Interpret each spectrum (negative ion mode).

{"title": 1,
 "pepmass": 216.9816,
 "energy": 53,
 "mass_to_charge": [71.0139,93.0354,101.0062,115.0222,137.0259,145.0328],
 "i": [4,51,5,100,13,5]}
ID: Best ion formula, uncertain: C7H5O6S-. The spectrum may be mixed. Retention 246 s.

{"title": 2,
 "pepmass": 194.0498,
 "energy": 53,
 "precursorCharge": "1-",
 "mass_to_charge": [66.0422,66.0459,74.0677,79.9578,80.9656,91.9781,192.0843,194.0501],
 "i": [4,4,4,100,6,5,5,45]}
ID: Likely inorganic or metal-containing ion. Estimated probability 0.80. Retention 252 s.

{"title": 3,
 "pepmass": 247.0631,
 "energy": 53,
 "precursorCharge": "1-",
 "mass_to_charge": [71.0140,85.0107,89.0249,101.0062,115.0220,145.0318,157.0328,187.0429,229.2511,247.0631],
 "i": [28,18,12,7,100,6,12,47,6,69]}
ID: Losses from the precursor: C2H4O2 to 187.0429, C5H8O4 to 115.0220, C6H10O5 to 85.0107. Retention 249 s.

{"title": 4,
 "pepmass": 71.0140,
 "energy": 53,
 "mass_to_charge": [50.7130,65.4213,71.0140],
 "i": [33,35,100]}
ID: Best ion formula, uncertain: C3H3O2-. This ion alone may not settle the call. Retention 228 s.

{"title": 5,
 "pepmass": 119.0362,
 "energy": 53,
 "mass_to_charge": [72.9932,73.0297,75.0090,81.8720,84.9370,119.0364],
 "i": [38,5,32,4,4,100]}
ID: No annotation. Retention 246 s.

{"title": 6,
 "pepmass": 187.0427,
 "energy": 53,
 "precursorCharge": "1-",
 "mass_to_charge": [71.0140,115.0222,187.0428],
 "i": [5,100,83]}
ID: Best ion formula, uncertain: C8H11O3S-. This scan alone may not settle the call. Estimated probability 0.73. Retention 262 s.
Peak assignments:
  187.0428 C8H11O3S- (precursor)
  115.0222 C5H7OS- (C3H4O2 lost)
  71.0140 C3H3O2-

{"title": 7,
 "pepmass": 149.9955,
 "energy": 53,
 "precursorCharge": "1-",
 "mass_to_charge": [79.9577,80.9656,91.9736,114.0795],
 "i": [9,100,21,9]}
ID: Likely inorganic or metal-containing ion. Estimated probability 0.65. Retention 256 s.

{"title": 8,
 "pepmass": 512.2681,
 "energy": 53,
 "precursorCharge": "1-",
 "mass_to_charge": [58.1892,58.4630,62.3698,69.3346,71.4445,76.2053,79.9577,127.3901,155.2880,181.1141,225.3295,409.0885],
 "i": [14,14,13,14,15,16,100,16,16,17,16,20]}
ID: Best ion formula, uncertain: C26H42NO7S-. Some main peaks are unassigned, so the spectrum may be mixed. Retention 260 s.

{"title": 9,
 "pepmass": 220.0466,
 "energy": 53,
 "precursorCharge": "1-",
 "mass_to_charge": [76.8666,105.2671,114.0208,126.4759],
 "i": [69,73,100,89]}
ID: Best ion formula, uncertain: C7H10NO7-. This scan alone may not settle the call. Some main peaks are unassigned, so the spectrum may be mixed. Retention 250 s.

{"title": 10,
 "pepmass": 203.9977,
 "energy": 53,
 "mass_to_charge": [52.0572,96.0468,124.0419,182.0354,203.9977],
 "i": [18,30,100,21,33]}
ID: Best ion formula, uncertain: C6H6NO5S-. This scan alone may not settle the call. Some main peaks are unassigned, so the spectrum may be mixed. Retention 244 s.

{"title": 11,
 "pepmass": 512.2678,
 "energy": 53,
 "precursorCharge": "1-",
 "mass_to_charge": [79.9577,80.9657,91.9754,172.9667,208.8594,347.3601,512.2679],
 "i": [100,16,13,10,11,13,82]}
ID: Best ion formula, uncertain: C26H42NO7S-. Likely class: Steroids and steroid derivatives. Estimated probability 0.79. Retention 253 s.
Peak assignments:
  512.2679 C26H42NO7S- (precursor)
  80.9657 HO3S-

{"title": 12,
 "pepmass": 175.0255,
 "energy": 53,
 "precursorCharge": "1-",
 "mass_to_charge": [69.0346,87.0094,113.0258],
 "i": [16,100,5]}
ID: Best ion formula, uncertain: C6H7O6-. Estimated probability 0.86. Retention 262 s.
Peak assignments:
  113.0258 C5H5O3- (CH2O3 lost)
  87.0094 C3H3O3- (C3H4O3 lost)
  69.0346 C4H5O-

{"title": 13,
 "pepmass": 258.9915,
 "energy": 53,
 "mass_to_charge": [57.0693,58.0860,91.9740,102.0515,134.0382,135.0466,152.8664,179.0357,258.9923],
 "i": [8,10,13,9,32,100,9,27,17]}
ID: Best ion formula, uncertain: C9H7O7S-. The call may need more than this one scan. Estimated probability 0.83. Retention 240 s.
Peak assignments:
  258.9923 C9H7O7S- (precursor)
  179.0357 C9H7O4- (SO3 lost)
  135.0466 C8H7O2-
  134.0382 C8H6O2-•
Candidates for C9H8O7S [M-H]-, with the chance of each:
  0.09 caffeic acid 3-sulfate, O=C(O)C=Cc1ccc(O)c(OS(=O)(=O)O)c1
  0.08 Caffeic acid 4-O-sulfate, O=C(O)C=Cc1ccc(OS(=O)(=O)O)c(O)c1
  0.83 other

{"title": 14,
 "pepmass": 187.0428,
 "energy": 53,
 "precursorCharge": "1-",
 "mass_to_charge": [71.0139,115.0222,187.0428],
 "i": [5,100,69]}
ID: Ion C8H11O3S-, likely [M-H]- of C8H12O3S; structure open. This scan alone may not settle the call. Estimated probability 0.75. Retention 240 s.
Peak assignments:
  187.0428 C8H11O3S- (precursor)
  115.0222 C5H7OS- (C3H4O2 lost)
  71.0139 C3H3O2-

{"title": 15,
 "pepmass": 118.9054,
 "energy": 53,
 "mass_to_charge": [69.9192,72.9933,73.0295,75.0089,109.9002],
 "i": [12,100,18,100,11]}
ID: No confident match or formula. The spectrum may be mixed. Retention 247 s.

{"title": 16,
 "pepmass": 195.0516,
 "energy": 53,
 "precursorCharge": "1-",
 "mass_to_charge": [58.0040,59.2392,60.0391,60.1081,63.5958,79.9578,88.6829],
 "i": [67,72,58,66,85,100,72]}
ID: Best ion formula, uncertain: C6H12NO4S-. What was isolated is the M+1 isotope of that ion. Retention 227 s.

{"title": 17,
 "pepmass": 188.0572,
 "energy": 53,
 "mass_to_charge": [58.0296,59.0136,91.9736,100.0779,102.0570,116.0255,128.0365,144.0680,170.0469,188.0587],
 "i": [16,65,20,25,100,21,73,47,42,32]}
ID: Losses from the precursor: H2O to 170.0469, CO2 to 144.0680, C2H4O2 to 128.0365, C3H2O3 to 102.0570. Retention 227 s.

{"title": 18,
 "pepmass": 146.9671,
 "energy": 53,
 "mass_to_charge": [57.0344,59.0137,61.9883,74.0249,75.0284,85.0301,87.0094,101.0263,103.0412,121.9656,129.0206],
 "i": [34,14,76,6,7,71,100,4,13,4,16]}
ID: Unassigned. The spectrum may be mixed. Retention 231 s.

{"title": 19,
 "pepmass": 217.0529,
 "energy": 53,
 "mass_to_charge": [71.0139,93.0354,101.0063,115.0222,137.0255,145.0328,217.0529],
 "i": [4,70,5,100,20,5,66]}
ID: Candidate ion formulas, none certain: C9H13O4S- (score 0.44, explains 63%). Retention 243 s.

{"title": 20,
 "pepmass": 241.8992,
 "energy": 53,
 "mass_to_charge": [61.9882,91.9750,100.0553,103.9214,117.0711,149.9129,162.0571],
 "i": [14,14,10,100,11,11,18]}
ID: Likely inorganic or metal-containing ion. Estimated probability 0.80. Retention 240 s.

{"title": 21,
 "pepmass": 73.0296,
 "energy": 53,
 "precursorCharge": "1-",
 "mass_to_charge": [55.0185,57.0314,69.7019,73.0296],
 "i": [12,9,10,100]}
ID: Best ion formula, uncertain: C3H5O2-. This scan alone may not settle the call. Retention 236 s.

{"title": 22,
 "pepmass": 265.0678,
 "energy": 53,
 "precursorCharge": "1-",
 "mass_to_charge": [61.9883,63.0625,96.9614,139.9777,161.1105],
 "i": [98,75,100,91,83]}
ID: Best ion formula, uncertain: C8H13N2O8-. This scan alone may not settle the call. Some main peaks are unassigned, so the spectrum may be mixed. Retention 233 s.

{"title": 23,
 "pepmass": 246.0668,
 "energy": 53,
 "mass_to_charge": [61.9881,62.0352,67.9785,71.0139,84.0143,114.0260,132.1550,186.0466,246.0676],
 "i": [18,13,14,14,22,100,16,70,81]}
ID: Losses from the precursor: C2H4O2 to 186.0466, C5H8O4 to 114.0260, C6H10O5 to 84.0143. Retention 237 s.

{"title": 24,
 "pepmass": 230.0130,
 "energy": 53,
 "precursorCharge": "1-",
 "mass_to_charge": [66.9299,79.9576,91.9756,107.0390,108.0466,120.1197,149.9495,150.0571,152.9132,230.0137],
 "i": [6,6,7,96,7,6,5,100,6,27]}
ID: [M-H]- of C8H9NO5S, probably Paracetamol sulfate, CC(=O)Nc1ccc(OS(=O)(=O)O)cc1. This scan alone may not settle the call. Estimated probability 0.87. Retention 227 s.
Peak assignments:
  230.0137 C8H8NO5S- (precursor)
  150.0571 C8H8NO2- (*Oc1ccc(NC(C)=O)cc1)
  108.0466 C6H6NO-
Candidates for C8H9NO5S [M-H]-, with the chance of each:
  0.87 Paracetamol sulfate, CC(=O)Nc1ccc(OS(=O)(=O)O)cc1
  0.13 other

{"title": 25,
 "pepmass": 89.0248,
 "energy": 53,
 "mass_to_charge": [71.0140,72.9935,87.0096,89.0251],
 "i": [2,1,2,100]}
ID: Ion C3H5O3-, likely [M-H]- of C3H6O3; structure open. Estimated probability 0.84. Retention 259 s.
Peak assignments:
  89.0251 C3H5O3- (precursor)
  72.9935 C2HO3- (CH4 lost)
  71.0140 C3H3O2- (H2O lost)
Candidates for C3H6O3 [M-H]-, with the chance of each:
  0.12 Lactic acid, CC(O)C(=O)O
  0.08 1,1-dihydroxypropan-2-one, CC(=O)C(O)O
  0.06 Dihydroxyacetone, O=C(CO)CO
  0.05 prop-2-ene-1,1,2-triol, C=C(O)C(O)O
  0.04 3,3-dihydroxypropanal, O=CCC(O)O
  0.65 other

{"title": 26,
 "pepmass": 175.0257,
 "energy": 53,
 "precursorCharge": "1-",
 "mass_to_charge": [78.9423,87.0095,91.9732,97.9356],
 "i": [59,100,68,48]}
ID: Likely inorganic or metal-containing ion. Estimated probability 0.65. Retention 237 s.

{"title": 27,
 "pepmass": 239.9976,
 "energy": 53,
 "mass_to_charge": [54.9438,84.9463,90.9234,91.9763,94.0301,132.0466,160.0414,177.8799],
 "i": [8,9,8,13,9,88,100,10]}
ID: Best ion formula, uncertain: C9H6NO5S-. Estimated probability 0.74. Retention 240 s.
Peak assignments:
  160.0414 C9H6NO2- (SO3 lost)
  132.0466 C8H6NO-
  94.0301 C5H4NO-

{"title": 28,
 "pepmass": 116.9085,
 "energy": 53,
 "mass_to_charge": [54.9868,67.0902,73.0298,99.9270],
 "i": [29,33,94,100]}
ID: Likely inorganic or metal-containing ion. This scan alone may not settle the call. Estimated probability 0.78. The spectrum may be mixed. Retention 247 s.

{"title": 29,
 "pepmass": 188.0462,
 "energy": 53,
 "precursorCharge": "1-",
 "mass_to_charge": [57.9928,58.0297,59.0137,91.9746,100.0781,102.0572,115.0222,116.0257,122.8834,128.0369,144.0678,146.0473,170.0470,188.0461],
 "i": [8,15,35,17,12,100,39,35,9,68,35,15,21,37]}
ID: Best ion formula, uncertain: C8H11O3S-. What was isolated is the M+1 isotope of that ion. The spectrum may be mixed. Retention 237 s.

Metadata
Source: Rattus norvegicus
Acquired on: Thermo Q Exactive Orbitrap
Study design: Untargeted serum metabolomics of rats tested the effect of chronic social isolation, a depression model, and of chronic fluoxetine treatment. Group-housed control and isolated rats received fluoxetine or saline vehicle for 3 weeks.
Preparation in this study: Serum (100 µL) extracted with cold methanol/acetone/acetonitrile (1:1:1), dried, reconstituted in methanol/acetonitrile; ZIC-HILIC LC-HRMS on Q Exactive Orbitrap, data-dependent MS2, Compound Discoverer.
Sample: treatment: fluoxetine; health: chronic social isolation (depression model); time: 3 weeks treatment; material: serum; dose: 15 mg/kg/day
Study: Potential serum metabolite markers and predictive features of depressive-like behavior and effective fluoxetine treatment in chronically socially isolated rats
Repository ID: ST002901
